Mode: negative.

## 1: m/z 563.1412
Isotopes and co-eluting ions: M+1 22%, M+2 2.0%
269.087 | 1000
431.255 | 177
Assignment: The ion is C26H27O14-. This scan alone may not settle the call. Confidence 0.96. RT 5673 s. Energy setting: 35.
Chance of each structure for C26H28O14 [M-H]-: Apiin, O=c1cc(-c2ccc(O)cc2)oc2cc(OC3OC(CO)C(O)C(O)C3OC3OCC(O)(CO)C3O)cc(O)c12 0.07; O=c1cc(-c2ccc(O)cc2)oc2cc(OC3OC(CO)C(OC4OCC(O)(CO)C4O)C(O)C3O)cc(O)c12 0.05; O=c1cc(-c2ccc(OC3OC(CO)C(OC4OC(CO)C(O)C4O)C(O)C3O)cc2)oc2cc(O)cc(O)c12 0.04; lucidin 3-O-beta-primveroside, O=C1c2ccccc2C(=O)c2c1cc(OC1OC(COC3OCC(O)C(O)C3O)C(O)C(O)C1O)c(CO)c2O 0.03; O=c1c(-c2ccc(O)cc2)coc2cc(OC3OC(COC4OCC(O)C(O)C4O)C(O)C(O)C3O)cc(O)c12 0.03; none of these 0.78

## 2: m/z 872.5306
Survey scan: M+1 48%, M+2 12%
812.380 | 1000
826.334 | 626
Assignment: Best ion formula, uncertain: C45H79NO13P-. This scan alone may not settle the call. Much of the strong signal is not assigned to this ion. RT 5651 s. Energy setting: 35.

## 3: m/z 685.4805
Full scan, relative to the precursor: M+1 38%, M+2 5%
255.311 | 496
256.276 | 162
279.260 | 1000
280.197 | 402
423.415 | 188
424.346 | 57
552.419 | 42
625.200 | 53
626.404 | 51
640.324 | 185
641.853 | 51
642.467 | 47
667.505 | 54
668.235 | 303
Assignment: Best ion formula, uncertain: C38H70O8P-. Much of the strong signal is not assigned to this ion. RT 5878 s. Energy setting: 35.

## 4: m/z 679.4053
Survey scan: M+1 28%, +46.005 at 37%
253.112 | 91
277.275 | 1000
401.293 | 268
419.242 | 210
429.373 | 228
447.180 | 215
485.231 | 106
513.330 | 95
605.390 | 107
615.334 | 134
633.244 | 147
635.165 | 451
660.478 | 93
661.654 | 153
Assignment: Best ion formula, uncertain: C37H59O11-. This ion alone may not settle the call. Much of the strong signal is not assigned to this ion. RT 5793 s. Energy setting: 35.

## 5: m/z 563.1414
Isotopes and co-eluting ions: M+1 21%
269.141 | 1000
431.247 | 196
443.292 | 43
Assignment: Best ion formula, uncertain: C26H27O14-. This scan alone may not settle the call. RT 5869 s. Energy setting: 35.

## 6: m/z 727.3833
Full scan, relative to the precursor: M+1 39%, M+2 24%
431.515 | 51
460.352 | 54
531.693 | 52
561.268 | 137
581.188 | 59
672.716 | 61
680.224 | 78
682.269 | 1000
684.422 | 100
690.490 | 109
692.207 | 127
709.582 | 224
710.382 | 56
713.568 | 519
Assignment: Best ion formula, uncertain: C38H60ClO11-. This ion alone may not settle the call. Much of the strong signal is not assigned to this ion. RT 5757 s. Energy setting: 35.

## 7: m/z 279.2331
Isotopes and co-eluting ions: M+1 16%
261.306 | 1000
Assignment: The ion is C18H31O2-. May be an in-source fragment. Much of the strong signal is not assigned to this ion. RT 5638 s. Energy setting: 35.

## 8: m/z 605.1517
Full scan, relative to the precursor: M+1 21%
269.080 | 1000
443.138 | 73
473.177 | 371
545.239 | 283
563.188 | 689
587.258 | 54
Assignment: The ion is C28H29O15-. This scan alone may not settle the call. Much of the strong signal is not assigned to this ion. RT 5748 s. Energy setting: 35.

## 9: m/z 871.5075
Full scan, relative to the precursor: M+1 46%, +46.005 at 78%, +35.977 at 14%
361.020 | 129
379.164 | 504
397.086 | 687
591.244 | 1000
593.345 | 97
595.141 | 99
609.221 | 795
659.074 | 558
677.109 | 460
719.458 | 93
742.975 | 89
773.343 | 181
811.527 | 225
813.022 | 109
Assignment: Best ion formula, uncertain: C45H75O16-. This ion alone may not settle the call. Much of the strong signal is not assigned to this ion. RT 5817 s. Energy setting: 35.

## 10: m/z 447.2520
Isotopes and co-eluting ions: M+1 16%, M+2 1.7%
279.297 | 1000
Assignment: The ion is C22H40O7P-. This scan alone may not settle the call. Much of the strong signal is not assigned to this ion. RT 5828 s. Energy setting: 35.

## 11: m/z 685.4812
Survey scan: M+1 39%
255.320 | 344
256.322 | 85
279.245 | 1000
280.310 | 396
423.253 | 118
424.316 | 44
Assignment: Tentatively CCCCCC=CCC=CCCCCCCCC(=O)OC(COC(=O)CCCCCCCCCCCCCCC)COP(=O)(O)OC or a related isomer (C38H71O8P, [M-H]-). This scan alone may not settle the call. Confidence 0.69. RT 5784 s. Energy setting: 35.

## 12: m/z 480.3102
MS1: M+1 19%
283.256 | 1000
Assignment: Likely the lipid LPE 18:0 (C23H48NO7P, [M-H]-). Confidence 0.72. RT 5733 s. Energy setting: 35.

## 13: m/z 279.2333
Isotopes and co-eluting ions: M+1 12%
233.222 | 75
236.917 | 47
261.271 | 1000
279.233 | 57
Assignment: Best ion formula, uncertain: C18H31O2-. This scan alone may not settle the call. Much of the strong signal is not assigned to this ion. RT 5781 s. Energy setting: 35.

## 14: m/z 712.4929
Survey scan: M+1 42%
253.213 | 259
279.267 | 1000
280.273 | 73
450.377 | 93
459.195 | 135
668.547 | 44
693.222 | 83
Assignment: Best ion formula, uncertain: C39H71NO8P-. RT 5804 s. Energy setting: 35.

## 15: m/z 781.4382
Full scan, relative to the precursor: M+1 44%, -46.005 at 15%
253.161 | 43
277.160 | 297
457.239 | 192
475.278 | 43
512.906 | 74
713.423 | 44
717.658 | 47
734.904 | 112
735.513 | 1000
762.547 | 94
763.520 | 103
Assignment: Best ion formula, uncertain: C41H65O14-. Much of the strong signal is not assigned to this ion. RT 5856 s. Energy setting: 35.

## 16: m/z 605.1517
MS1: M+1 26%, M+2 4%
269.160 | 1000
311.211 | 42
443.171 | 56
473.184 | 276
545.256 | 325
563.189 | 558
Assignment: The ion is C28H29O15-. This scan alone may not settle the call. RT 5780 s. Energy setting: 35.

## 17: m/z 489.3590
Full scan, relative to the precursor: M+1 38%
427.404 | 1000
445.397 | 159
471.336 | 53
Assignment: The ion is C30H49O5-. This scan alone may not settle the call. Much of the strong signal is not assigned to this ion. RT 5853 s. Energy setting: 35.

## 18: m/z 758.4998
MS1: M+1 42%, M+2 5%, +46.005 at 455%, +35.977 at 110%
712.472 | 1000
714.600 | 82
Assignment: Ranked ion formulas (unconfirmed): C47H68NO7- 0.27. RT 5879 s. Energy setting: 35.

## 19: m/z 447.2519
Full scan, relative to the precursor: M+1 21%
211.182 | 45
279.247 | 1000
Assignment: Best ion formula, uncertain: C22H40O7P-. This scan alone may not settle the call. RT 5748 s. Energy setting: 35.

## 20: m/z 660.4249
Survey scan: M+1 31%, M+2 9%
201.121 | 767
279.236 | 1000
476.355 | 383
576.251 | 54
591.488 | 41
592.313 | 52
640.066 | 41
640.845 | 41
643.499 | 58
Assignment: Best ion formula, uncertain: C34H63NO9P-. Much of the strong signal is not assigned to this ion. RT 5868 s. Energy setting: 35.

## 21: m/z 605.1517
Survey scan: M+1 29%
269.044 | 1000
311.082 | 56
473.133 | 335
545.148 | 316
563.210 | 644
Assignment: The ion is C28H29O15-. This scan alone may not settle the call. RT 5682 s. Energy setting: 35.

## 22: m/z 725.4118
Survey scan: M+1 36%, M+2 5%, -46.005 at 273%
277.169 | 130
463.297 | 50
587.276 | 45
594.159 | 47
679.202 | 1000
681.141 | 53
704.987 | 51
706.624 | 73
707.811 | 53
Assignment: Best ion formula, uncertain: C38H61O13-. This scan alone may not settle the call. Much of the strong signal is not assigned to this ion. RT 5793 s. Energy setting: 35.

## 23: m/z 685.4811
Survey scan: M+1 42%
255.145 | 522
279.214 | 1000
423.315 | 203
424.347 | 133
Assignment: The ion is C38H70O8P-. This scan alone may not settle the call. RT 5658 s. Energy setting: 35.

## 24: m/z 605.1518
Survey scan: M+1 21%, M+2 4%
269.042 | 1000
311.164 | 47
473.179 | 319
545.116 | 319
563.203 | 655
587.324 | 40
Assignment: The ion is C28H29O15-. This scan alone may not settle the call. Much of the strong signal is not assigned to this ion. RT 5809 s. Energy setting: 35.

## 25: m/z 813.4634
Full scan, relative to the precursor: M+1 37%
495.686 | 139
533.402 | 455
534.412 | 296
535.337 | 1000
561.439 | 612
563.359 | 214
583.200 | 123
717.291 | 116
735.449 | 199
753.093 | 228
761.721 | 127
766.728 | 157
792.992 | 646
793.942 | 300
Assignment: Assigned ions: 563.359 C32H51O8-, 561.439 C31H61O8-. Best ion formula, uncertain: C42H69O15-. RT 5783 s. Energy setting: 35.

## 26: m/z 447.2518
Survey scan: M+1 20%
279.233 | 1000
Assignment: Best ion formula, uncertain: C22H40O7P-. This scan alone may not settle the call. Confidence 0.71. RT 5771 s. Energy setting: 35.
Chance of each structure for C22H41O7P [M-H]-: CCCCCC=CCC=CCCCCCCCC(=O)OCC(O)COP(=O)(O)OC 0.22; none of these 0.78

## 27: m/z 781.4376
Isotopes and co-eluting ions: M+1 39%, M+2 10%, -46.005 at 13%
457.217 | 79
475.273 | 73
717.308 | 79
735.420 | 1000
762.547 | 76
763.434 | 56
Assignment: Best ion formula, uncertain: C41H65O14-. This scan alone may not settle the call. Much of the strong signal is not assigned to this ion. RT 5834 s. Energy setting: 35.

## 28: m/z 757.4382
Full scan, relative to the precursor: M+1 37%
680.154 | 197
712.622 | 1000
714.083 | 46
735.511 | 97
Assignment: Best ion formula, uncertain: C39H65O14-. This scan alone may not settle the call. Much of the strong signal is not assigned to this ion. RT 5633 s. Energy setting: 35.

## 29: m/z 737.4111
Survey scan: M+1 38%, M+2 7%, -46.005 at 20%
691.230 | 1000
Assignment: Best ion formula, uncertain: C39H61O13-. This ion alone may not settle the call. Much of the strong signal is not assigned to this ion. RT 5765 s. Energy setting: 35.

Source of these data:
Listed for the study as a whole: Petroselinum crispum, blank sample
Acquired on: LTQ-FT (Thermo Fisher Scientific)
Sample: treatment: greenhouse grown, 34S labeled; organism: Petroselinum crispum; tissue: shoot
Dataset: LC-MS analysis of parsley
